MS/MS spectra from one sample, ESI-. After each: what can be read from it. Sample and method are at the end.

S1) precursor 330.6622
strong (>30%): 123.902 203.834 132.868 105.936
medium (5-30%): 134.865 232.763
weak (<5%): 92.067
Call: Likely inorganic or metal-containing ion. Retention 11.8 min. CE 77.

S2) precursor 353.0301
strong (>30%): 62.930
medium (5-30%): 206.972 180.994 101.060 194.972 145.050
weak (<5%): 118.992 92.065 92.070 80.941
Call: Neutral losses: C6H10O4 to 206.972. Retention 11.9 min. CE 77.

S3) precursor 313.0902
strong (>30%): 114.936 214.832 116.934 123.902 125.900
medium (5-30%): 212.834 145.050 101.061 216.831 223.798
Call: Not annotated. The spectrum may be mixed. Retention 11.9 min. CE 77.

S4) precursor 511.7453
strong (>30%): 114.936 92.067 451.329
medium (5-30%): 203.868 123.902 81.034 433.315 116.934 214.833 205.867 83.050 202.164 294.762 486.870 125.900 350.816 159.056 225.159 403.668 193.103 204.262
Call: Unknown. Retention 11.9 min. CE 77.

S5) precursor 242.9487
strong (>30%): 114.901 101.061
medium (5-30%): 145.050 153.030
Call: Unknown. Retention 11.9 min. CE 77.

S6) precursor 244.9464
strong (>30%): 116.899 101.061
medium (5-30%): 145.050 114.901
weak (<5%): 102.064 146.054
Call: Not annotated. Retention 11.9 min. CE 77.

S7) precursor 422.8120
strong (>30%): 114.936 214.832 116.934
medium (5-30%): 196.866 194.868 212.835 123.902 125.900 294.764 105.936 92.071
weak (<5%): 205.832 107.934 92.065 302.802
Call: Likely inorganic or metal-containing ion. Retention 11.9 min. CE 77.

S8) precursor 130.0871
strong (>30%): 130.087 [C6H12NO2- precursor]
medium (5-30%): 88.040 [C3H6NO2- (C3H6 lost)]
weak (<5%): 87.045 [C4H7O2- (C2H5N lost)] 85.029 [C4H5O2- (C2H7N lost)] 116.910 92.068 54.019
Call: Likely formula C6H13NO2 ([M-H]-, ion C6H12NO2-). Retention 12.0 min. CE 77.

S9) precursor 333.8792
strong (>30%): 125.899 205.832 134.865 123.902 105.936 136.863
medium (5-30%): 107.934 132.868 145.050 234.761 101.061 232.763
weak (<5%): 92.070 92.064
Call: Likely inorganic or metal-containing ion. Retention 12.0 min. CE 77.

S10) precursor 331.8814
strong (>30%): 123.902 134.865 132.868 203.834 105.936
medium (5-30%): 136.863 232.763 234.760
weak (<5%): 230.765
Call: Likely inorganic or metal-containing ion. Retention 12.0 min. CE 77.

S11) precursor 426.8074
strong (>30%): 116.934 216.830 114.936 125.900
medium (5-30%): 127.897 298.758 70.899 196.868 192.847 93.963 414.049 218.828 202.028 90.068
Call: Likely inorganic or metal-containing ion. Retention 12.0 min. CE 77.

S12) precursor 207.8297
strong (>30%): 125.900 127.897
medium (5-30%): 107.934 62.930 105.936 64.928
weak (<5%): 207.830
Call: Likely inorganic or metal-containing ion. Retention 12.0 min. CE 77.

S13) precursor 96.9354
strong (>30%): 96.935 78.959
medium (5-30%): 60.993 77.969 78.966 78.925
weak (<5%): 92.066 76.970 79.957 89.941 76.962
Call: Likely inorganic or metal-containing ion. The spectrum may be mixed. Retention 12.0 min. CE 77.

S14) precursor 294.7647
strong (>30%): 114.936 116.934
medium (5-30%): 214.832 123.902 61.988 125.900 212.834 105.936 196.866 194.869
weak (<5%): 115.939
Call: Likely inorganic or metal-containing ion. Retention 12.0 min. CE 77.

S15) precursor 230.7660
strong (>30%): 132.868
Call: Likely inorganic or metal-containing ion. Retention 12.0 min. CE 77.

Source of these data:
Instrument: Thermo Q Exactive Orbitrap
Method: MS/MS negative mode
Run type: pooled QC
Sample metadata: material: Cultured cells; chromatography: HILIC; SeQuant ZIC-pHILIC (150 x 4.2 mm, 5 um)
Study: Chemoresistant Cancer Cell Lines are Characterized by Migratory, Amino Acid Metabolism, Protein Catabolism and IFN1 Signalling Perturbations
